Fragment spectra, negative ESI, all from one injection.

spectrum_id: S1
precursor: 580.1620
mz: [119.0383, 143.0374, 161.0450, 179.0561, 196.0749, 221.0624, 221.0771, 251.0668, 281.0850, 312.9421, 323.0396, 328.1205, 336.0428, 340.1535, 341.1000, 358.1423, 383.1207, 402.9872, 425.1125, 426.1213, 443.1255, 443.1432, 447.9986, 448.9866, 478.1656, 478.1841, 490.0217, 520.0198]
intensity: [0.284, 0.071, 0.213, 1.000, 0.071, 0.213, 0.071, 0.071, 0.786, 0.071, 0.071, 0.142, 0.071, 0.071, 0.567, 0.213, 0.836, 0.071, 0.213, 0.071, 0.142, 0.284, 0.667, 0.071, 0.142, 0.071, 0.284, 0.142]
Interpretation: Likely formula C20H35NO16 ([M+Cl]-, ion C20H35ClNO16-). This scan alone may not settle the call. Estimated probability 0.76. RT 7.2 min.
Peak assignments: m/z 161.0450 C6H9O5-; m/z 179.0561 C6H11O6-; m/z 251.0668 C10H16ClO5-; m/z 281.0850 C10H17O9-; m/z 312.9421 C4H6ClO14-; m/z 328.1205 C11H22NO10-; m/z 336.0428 C7H14NO14-; m/z 340.1535 C14H27ClNO6-; m/z 341.1000 C13H22ClO8-; m/z 358.1423 C17H25ClNO5-; m/z 425.1125 C12H25O16-; m/z 426.1213 C15H24NO13-; m/z 478.1656 C17H33ClNO12-
Candidates for C20H35NO16 [M+Cl]-, with the chance of each: alpha-Man-(1->3)-Man-(1->4)-GlcNAc, CC(=O)NC1C(O)OC(CO)C(OC2OC(CO)C(O)C(OC3OC(CO)C(O)C(O)C3O)C2O)C1O (9%); CC(=O)NC1C(O)OC(CO)C(OC2OC(C(O)CO)C(O)C2OC2OC(CO)C(O)C(O)C2O)C1O (4%); CC(=O)NC1C(O)OC(CO)C(OC2OC(CO)C(O)C(O)C2OC2OC(CO)C(O)C(O)C2O)C1O (3%); not listed (84%)

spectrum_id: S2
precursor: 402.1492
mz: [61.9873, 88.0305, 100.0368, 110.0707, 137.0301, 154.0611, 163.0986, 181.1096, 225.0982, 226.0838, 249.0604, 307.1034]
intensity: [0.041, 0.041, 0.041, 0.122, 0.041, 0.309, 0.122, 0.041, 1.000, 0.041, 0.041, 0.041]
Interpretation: Tentative formulas, best first: C20H24N3O4S-, score 0.65. The first would be C20H25N3O4S as [M-H]-. Under C20H24N3O4S-: fragment formulas: 154.0611 C6H8N3O2-, 110.0707 C5H8N3-. RT 7.0 min.

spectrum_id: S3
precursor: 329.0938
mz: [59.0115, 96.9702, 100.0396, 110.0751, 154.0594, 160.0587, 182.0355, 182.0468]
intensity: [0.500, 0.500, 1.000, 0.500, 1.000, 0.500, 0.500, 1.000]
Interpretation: Ion formula probably C11H18N2NaO8-. This ion alone may not settle the call. Estimated probability 0.60. RT 7.0 min.
Peak assignments: m/z 100.0396 C4H6NO2-; m/z 160.0587 C4H11NNaO4-; m/z 182.0468 C8H8NO4-

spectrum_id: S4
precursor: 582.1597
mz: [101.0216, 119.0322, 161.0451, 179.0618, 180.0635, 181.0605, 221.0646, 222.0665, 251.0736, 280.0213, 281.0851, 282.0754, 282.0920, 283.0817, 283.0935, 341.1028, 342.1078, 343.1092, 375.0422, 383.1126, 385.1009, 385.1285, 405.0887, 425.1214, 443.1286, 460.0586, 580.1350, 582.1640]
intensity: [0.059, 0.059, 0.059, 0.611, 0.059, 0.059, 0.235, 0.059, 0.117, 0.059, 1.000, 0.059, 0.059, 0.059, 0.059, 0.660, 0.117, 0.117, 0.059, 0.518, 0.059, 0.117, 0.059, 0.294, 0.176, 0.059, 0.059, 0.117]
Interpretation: Ion formula probably C20H35ClNO16-. The selected precursor is its M+2 isotope peak. Estimated probability 0.73. RT 7.0 min.

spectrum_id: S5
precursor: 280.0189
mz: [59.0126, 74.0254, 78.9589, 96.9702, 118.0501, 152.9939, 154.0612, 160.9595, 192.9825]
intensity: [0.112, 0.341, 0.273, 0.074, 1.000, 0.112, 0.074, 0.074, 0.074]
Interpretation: Tentatively glycero-3-phosphoserine, NC(COP(=O)(O)OCC(O)CO)C(=O)O (C6H14NO8P, [M+Na-2H]-). Class: Glycerophospholipids. This ion alone may not settle the call. Estimated probability 0.57. The spectrum may be mixed. RT 7.0 min.
Peak assignments: m/z 59.0126 C2H3O2-; m/z 74.0254 C2H4NO2-; m/z 78.9589 O3P-; m/z 96.9702 H2O4P-; m/z 118.0501 C4H8NO3-

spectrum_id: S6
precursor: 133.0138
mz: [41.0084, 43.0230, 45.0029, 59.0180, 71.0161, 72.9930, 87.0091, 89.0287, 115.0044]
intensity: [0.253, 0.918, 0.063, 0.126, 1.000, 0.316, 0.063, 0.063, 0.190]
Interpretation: Composition C4H5O5-; not identified further. Much of the strong signal is not assigned to this ion. RT 7.0 min.

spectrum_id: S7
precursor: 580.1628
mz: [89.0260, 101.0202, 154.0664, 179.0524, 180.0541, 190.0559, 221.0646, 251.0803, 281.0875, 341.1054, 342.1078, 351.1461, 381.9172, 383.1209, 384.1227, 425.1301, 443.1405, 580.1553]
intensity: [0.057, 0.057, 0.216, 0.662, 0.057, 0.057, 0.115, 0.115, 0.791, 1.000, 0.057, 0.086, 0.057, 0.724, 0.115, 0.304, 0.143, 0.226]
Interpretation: Likely formula C20H35NO16 ([M+Cl]-, ion C20H35ClNO16-). This scan alone may not settle the call. Estimated probability 0.76. RT 7.0 min.
Peak assignments: m/z 154.0664 C11H8N-; m/z 221.0646 C8H13O7-; m/z 281.0875 C10H17O9-; m/z 341.1054 C12H21O11-; m/z 351.1461 C18H23O7-; m/z 425.1301 C16H25O13-; m/z 443.1405 C16H27O14-
Candidates for C20H35NO16 [M+Cl]-, with the chance of each: alpha-Man-(1->3)-Man-(1->4)-GlcNAc, CC(=O)NC1C(O)OC(CO)C(OC2OC(CO)C(O)C(OC3OC(CO)C(O)C(O)C3O)C2O)C1O (9%); CC(=O)NC1C(O)OC(CO)C(OC2OC(C(O)CO)C(O)C2OC2OC(CO)C(O)C(O)C2O)C1O (4%); CC(=O)NC1C(O)OC(CO)C(OC2OC(CO)C(O)C(O)C2OC2OC(CO)C(O)C(O)C2O)C1O (3%); not listed (84%)

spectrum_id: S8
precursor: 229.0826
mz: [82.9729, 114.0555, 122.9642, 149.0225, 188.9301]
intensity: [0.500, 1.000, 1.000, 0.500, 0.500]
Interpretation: Composition C9H13N2O5-; not identified further. This scan alone may not settle the call. Much of the strong signal is not assigned to this ion. RT 7.0 min.

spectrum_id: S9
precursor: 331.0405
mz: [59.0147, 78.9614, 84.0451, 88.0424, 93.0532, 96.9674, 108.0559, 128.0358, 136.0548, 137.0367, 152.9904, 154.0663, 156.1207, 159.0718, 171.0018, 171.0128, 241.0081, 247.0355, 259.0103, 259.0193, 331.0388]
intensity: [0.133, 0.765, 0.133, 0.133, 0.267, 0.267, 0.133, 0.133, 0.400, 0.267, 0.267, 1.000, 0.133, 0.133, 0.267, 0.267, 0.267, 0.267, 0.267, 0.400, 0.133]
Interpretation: Ion formula probably C9H16O11P-. This scan alone may not settle the call. Much of the strong signal is not assigned to this ion. The spectrum may be mixed. RT 7.1 min.

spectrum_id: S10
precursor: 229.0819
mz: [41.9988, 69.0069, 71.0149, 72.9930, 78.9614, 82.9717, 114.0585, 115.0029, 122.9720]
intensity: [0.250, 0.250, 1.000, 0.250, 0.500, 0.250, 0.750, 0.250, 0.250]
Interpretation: Composition C9H13N2O5-; not identified further. This scan alone may not settle the call. Much of the strong signal is not assigned to this ion. RT 7.0 min.

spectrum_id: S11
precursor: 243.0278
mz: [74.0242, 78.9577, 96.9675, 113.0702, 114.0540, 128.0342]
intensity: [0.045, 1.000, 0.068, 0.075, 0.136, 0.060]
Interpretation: Likely formula C6H13O8P ([M-H]-, ion C6H12O8P-). This scan alone may not settle the call. Estimated probability 0.77. RT 7.1 min.
Peak assignments: m/z 78.9577 O3P-
Candidates, with the chance of each: beta-fucose 1-phosphate, CC1OC(OP(=O)(O)O)C(O)C(O)C1O as [M-H]- (9%); Sorbitol-6-phosphate, O=P(O)(O)OCC(O)C(O)C(O)C(O)CO as [M-H-H2O]- (5%); COC1C(COP(=O)(O)O)OC(O)C1O as [M-H]- (4%); COC1OC(COP(=O)(O)O)C(O)C1O as [M-H]- (3%); not listed (79%)

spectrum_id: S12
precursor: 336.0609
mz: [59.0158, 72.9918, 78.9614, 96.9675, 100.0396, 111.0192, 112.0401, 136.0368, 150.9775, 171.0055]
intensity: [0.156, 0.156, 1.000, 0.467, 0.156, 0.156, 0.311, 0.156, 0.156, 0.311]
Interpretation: Ion formula probably C10H15N3O8P-. This scan alone may not settle the call. RT 7.0 min.

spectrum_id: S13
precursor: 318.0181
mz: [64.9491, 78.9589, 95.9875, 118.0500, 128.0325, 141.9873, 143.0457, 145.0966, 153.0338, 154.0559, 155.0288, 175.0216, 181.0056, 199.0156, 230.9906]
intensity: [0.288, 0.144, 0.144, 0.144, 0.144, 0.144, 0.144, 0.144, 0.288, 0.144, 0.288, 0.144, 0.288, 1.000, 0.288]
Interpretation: Tentatively Cystinylglycine, NC(CSSCC(N)C(=O)NCC(=O)O)C(=O)O or a related isomer (C8H15N3O5S2, [M+Na-2H]-). Class: Carboxylic acids and derivatives. This ion alone may not settle the call. Estimated probability 0.65. RT 7.2 min.
Peak assignments: m/z 95.9875 C2H3NNaS-; m/z 118.0500 C4H8NO3-; m/z 128.0325 C3H7NNaO3-; m/z 143.0457 C5H7N2O3-; m/z 145.0966 C6H13N2O2-; m/z 155.0288 C6H7N2OS-; m/z 175.0216 C5H12NaOS2-; m/z 199.0156 C5H8N2NaO3S-; m/z 230.9906 C7H7N2O3S2-

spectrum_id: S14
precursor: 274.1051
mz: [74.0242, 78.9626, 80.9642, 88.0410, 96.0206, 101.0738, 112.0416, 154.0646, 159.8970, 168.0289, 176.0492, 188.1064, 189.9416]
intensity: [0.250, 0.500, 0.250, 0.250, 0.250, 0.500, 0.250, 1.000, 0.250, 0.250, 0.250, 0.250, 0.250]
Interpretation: Ion formula probably C10H16N3O6-. This scan alone may not settle the call. RT 7.0 min.

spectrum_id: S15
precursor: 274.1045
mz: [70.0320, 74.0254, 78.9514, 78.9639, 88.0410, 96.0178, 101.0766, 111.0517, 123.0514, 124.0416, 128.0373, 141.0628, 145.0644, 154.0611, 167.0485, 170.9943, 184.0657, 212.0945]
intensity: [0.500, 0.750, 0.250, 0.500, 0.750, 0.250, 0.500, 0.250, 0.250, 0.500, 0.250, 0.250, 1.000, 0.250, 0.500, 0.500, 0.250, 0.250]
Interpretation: Ion formula probably C10H16N3O6-. This scan alone may not settle the call. RT 7.1 min.

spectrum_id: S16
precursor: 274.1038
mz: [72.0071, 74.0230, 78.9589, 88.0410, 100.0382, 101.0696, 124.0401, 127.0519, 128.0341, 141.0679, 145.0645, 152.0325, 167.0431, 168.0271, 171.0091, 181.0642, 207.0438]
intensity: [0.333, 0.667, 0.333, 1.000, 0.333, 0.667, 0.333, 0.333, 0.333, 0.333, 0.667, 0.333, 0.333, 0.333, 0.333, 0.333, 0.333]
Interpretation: Likely formula C10H17N3O6 ([M-H]-, ion C10H16N3O6-). This scan alone may not settle the call. Estimated probability 0.85. RT 7.0 min.
Peak assignments: m/z 74.0230 C2H4NO2-; m/z 88.0410 C3H6NO2-; m/z 124.0401 C6H6NO2-; m/z 127.0519 C5H7N2O2-; m/z 128.0341 C5H6NO3-; m/z 141.0679 C6H9N2O2-
Candidates for C10H17N3O6 [M-H]-, with the chance of each: GEQ dipeptide, NC(CCC(=O)NC(=O)CCC(N)C(=O)O)C(=O)O (13%); Gln-Glu, NC(=O)CCC(N)C(=O)NC(CCC(=O)O)C(=O)O (3%); not listed (84%)

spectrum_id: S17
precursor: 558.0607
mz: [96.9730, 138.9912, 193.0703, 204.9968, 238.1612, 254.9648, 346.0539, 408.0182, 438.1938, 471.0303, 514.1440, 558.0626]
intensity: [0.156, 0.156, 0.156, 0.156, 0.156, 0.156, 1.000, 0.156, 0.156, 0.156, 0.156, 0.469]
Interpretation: [M-H]- of C15H23N5O14P2; probably Adenosine 5'-diphosphoribose, Nc1ncnc2c1ncn2C1OC(COP(=O)(O)OP(=O)(O)OCC2OC(O)C(O)C2O)C(O)C1O or a near isomer. Class: Purine nucleotides. This scan alone may not settle the call. Estimated probability 0.75. The spectrum may be mixed. RT 7.0 min.
Peak assignments: m/z 193.0703 C7H13O6-; m/z 471.0303 C12H17N4O12P2-; m/z 558.0626 C15H22N5O14P2- precursor
Candidates for C15H23N5O14P2 [M-H]-, with the chance of each: Adenosine 5'-diphosphoribose, Nc1ncnc2c1ncn2C1OC(COP(=O)(O)OP(=O)(O)OCC2OC(O)C(O)C2O)C(O)C1O (20%); ribofuranosyl-ADP, Nc1ncnc2c1ncn2C1OC(COP(=O)(O)OP(=O)(O)OC2OC(CO)C(O)C2O)C(O)C1O (3%); 1-(5-phospho-ribosyl)-5'-AMP, N=c1c2ncn(C3OC(COP(=O)(O)O)C(O)C3O)c2ncn1C1OC(COP(=O)(O)O)C(O)C1O (3%); not listed (74%)

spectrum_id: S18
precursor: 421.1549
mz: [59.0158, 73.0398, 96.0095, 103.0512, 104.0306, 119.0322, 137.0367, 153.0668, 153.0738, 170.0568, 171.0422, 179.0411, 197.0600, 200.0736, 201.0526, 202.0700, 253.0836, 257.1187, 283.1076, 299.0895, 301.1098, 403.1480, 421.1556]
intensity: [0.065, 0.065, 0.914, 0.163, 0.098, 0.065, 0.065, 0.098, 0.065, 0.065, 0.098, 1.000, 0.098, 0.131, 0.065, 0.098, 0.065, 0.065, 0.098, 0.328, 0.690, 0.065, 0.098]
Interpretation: Ion formula probably C15H25N4O10-. Estimated probability 0.53. RT 7.1 min.
Peak assignments: m/z 73.0398 C2H5N2O-; m/z 96.0095 C4H2NO2-; m/z 103.0512 C3H7N2O2-; m/z 153.0668 C7H9N2O2-; m/z 170.0568 C6H8N3O3-; m/z 197.0600 C13H9O2-; m/z 201.0526 C7H9N2O5-; m/z 253.0836 C11H13N2O5-; m/z 299.0895 C12H15N2O7-; m/z 403.1480 C15H23N4O9-; m/z 421.1556 C15H25N4O10- precursor

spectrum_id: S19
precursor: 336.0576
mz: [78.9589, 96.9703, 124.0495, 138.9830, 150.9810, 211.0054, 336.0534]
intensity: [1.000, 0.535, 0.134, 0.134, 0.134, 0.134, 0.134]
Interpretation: Likely formula C10H16N3O8P ([M-H]-, ion C10H15N3O8P-). This scan alone may not settle the call. Estimated probability 0.72. RT 7.2 min.
Peak assignments: m/z 78.9589 O3P-; m/z 96.9703 H2O4P-; m/z 150.9810 C3H4O5P-
Candidates for C10H16N3O8P [M-H]-, with the chance of each: 5-methylcytidine 5'-monophosphate, Cc1cn(C2OC(COP(=O)(O)O)C(O)C2O)c(O)nc1=N (35%); N(3)-methylcytidine 5'-monophosphate, Cn1c(=N)ccn(C2OC(COP(=O)(O)O)C(O)C2O)c1=O (3%); not listed (62%)

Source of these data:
Organism or sample type: Homo sapiens
MS platform: ABI Sciex 6600 TripleTOF
Study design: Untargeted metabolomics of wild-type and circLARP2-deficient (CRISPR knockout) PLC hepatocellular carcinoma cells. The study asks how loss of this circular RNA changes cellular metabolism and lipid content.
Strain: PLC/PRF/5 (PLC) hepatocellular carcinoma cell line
Genotype: circLARP2 knockout
Material: Cultured cells
This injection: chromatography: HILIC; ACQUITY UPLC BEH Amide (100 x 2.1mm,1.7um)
Project: A Mammalian Conserved Circular RNA CircLARP2 Regulates Hepatocellular Carcinoma Metastasis and Lipid Metabolism (Part 1)
Accession: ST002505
